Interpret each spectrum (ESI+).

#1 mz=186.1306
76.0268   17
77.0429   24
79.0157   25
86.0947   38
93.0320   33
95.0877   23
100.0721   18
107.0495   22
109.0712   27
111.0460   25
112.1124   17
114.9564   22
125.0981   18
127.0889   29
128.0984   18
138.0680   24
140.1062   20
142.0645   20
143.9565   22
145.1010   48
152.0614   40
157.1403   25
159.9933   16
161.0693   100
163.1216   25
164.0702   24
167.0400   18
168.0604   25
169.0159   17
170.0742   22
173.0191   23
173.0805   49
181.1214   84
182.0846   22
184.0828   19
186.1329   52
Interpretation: Small ions: 112.1124 C7H14N+, 86.0947 C5H12N+. Often a marker: 86.0947 (leucine or isoleucine immonium); isomers are possible. Formula: undetermined. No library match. Elutes at 3.1 min.

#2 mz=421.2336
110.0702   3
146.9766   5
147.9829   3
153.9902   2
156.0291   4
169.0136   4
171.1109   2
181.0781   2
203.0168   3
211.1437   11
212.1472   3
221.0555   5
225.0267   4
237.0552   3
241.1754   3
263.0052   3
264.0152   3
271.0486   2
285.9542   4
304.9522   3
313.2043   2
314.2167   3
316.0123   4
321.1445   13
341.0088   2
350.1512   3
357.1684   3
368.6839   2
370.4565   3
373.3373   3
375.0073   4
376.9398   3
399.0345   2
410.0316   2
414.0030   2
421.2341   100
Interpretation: Tentatively Tri(butoxyethyl)phosphate, CCCCOCCOP(=O)(OCCOCCCC)OCCOCCCC (C18H39O7P, [M+Na]+). Elutes at 4.9 min.

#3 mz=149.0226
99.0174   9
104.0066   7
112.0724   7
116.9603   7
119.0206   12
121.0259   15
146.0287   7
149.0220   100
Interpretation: Tentative composition C8H5O3+. May be an in-source fragment. Elutes at 5.0 min.

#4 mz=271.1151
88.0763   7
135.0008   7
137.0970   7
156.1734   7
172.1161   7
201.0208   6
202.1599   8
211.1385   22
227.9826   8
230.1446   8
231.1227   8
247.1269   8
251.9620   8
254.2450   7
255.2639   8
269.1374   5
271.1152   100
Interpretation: Small ions: 88.0763 C4H10NO+. Formula: undetermined. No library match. Elutes at 9.8 min.

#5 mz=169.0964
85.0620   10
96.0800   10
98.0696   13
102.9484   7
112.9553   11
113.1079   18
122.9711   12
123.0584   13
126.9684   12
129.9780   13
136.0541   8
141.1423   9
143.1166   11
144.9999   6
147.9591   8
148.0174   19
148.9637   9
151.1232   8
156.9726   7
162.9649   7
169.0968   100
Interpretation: Tentative composition C8H13N2O2+. This scan alone may not settle the call. Elutes at 10.4 min.

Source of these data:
Mass spectrometer: maXis 4G
Sample metadata: run type: blank
Dataset: AMG Bloom Attack
Accession: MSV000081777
